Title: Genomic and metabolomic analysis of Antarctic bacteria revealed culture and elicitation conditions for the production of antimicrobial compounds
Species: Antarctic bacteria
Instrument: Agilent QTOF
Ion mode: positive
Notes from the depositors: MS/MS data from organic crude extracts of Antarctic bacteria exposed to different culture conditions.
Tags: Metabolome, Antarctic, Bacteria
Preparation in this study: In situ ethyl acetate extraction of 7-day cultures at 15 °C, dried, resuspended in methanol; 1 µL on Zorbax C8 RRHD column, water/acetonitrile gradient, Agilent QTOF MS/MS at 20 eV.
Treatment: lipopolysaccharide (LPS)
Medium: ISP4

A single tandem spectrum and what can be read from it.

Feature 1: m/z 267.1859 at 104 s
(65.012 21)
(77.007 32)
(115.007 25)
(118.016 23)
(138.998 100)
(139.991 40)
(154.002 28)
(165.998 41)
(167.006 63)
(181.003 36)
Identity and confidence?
Tentative composition C18H23N2+. A better scan would help confirm this. Some main peaks are unassigned, so the spectrum may be mixed.
